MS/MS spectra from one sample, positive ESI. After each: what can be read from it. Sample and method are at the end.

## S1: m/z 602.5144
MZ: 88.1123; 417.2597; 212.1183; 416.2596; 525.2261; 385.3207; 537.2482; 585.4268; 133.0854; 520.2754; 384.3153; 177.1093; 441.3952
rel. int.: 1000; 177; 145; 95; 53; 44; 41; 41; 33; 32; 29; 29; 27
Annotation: By mass alone: 88.1123 C5H14N+. Formula candidates: C38H68NO4+ (51% of fragment height). tR 838 s.

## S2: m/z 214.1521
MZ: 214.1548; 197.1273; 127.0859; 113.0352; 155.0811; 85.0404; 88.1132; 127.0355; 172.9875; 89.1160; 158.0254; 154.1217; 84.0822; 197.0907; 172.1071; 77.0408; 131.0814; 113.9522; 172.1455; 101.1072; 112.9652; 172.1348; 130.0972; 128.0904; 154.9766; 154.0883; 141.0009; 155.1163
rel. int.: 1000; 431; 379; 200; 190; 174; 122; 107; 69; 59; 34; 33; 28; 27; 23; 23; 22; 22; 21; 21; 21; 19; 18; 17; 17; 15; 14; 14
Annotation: By mass alone: 88.1132 C5H14N+. Formula candidates: C8H21N3NaO2+ (59% of fragment height). tR 942 s.

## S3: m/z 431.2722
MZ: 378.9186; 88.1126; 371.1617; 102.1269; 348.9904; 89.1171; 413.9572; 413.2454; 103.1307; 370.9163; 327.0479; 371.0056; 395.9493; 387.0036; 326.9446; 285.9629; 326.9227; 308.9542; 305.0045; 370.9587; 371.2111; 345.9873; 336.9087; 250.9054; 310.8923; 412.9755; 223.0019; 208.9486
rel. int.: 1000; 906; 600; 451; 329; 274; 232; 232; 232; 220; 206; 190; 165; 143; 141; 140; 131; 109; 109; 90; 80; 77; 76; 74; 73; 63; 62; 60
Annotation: By mass alone: 102.1269 C6H16N+, 88.1126 C5H14N+. tR 962 s.

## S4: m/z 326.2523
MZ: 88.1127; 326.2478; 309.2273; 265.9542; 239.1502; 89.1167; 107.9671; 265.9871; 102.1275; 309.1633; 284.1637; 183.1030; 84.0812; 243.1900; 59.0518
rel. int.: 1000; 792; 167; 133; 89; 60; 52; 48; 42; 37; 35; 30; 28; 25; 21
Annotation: By mass alone: 88.1127 C5H14N+. Formula candidates: C19H36NOS+ (36% of fragment height). tR 1047 s.

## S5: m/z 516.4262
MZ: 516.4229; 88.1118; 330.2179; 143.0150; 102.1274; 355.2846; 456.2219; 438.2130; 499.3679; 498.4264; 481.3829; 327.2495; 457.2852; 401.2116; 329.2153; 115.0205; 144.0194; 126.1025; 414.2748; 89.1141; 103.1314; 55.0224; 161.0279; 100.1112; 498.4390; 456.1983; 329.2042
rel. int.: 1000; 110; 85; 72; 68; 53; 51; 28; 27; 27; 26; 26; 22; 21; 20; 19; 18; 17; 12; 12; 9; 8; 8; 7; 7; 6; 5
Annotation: Best ion formula, uncertain: C29H58NO6+. tR 925 s.

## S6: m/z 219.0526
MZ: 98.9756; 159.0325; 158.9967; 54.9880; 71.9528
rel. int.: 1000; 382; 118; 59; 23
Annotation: Reads as metal adduct ion. tR 1103 s.

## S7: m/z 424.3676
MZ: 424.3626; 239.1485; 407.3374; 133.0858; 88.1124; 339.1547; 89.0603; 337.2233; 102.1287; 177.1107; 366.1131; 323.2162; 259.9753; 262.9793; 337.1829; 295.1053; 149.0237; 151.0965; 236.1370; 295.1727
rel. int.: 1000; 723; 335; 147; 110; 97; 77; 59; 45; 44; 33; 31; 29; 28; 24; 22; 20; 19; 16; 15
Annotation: Best ion formula, uncertain: C22H50NO6+. tR 931 s.
Fragment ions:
239.1485 C10H23O6+
407.3374 C22H47O6+ (loss of NH3)
424.3626 C22H50NO6+ precursor
Structure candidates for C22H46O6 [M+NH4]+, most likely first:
Laureth-5, CCCCCCCCCCCCOCCOCCOCCOCCOCCO, p=19%
other, p=81%

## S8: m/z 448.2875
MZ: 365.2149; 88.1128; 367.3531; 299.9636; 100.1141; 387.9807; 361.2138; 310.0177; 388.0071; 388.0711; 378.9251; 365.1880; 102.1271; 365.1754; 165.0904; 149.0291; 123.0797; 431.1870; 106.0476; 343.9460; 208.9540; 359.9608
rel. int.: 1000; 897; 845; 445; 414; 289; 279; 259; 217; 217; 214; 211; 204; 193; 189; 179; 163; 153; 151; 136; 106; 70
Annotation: By mass alone: 102.1271 C6H16N+, 88.1128 C5H14N+. tR 1073 s.

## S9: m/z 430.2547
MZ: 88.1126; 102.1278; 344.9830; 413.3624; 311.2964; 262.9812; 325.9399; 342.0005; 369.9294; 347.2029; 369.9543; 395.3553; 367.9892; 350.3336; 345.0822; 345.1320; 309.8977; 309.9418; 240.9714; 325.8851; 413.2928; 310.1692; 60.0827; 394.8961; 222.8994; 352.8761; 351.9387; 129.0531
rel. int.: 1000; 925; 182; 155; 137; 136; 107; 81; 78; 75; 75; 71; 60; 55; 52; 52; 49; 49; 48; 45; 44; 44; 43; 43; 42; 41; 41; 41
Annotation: By mass alone: 102.1278 C6H16N+, 88.1126 C5H14N+. tR 1030 s.

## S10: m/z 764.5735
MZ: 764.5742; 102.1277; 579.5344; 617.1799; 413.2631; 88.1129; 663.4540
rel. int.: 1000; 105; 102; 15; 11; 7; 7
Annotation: By mass alone: 102.1277 C6H16N+, 88.1129 C5H14N+. tR 1012 s.

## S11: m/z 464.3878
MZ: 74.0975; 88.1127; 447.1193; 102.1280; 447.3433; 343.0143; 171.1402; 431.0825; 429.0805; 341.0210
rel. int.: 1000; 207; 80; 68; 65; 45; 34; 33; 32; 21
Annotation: Formula candidates: C32H50NO+ (50% of fragment height). Assuming C32H50NO+: assigned ions: 102.1280 C6H16N+, 88.1127 C5H14N+, 74.0975 C4H12N+. tR 929 s.

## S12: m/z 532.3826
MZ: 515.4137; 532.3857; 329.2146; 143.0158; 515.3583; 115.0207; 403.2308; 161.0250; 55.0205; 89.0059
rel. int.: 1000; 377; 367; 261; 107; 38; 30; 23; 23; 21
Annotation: Best ion formula, uncertain: C28H54NO8+. Much of the strong signal is not assigned to this ion. tR 916 s.

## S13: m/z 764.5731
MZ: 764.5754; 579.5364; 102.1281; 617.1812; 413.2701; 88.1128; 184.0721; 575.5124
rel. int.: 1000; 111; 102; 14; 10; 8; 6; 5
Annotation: By mass alone: 102.1281 C6H16N+, 88.1128 C5H14N+. tR 969 s.

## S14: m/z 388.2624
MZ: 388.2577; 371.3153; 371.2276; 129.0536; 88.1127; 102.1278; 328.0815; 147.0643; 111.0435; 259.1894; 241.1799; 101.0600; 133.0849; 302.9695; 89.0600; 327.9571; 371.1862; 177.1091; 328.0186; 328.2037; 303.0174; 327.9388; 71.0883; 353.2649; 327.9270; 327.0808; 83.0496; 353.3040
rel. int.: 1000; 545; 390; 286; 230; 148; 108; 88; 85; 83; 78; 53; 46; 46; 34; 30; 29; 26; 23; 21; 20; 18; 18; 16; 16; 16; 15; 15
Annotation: By mass alone: 102.1278 C6H16N+, 89.0600 C4H9O2+, 88.1127 C5H14N+. tR 1020 s.

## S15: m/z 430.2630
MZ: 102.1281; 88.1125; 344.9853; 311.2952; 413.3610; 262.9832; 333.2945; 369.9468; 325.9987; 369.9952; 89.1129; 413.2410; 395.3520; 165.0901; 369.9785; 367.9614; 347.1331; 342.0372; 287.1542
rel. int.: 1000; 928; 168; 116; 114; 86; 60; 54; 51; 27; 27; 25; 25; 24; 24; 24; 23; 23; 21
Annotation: By mass alone: 102.1281 C6H16N+, 88.1125 C5H14N+. Formula candidates: C22H40NO5S+ (46% of fragment height). tR 935 s.

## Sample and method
Sample origin: Rattus norvegicus
Study design: Plasma metabolomics of rats selected for high or low response to training (HRT, LRT) or high or low intrinsic running capacity (HCR, LCR). Aged rats were trained or left untrained, and young, mature and old animals were compared.
Run details: strain: high capacity runner (HCR); time: 4 week of age; sex: Male; method: RP LC-QTOF; treatment: untrained control; material: plasma
Study: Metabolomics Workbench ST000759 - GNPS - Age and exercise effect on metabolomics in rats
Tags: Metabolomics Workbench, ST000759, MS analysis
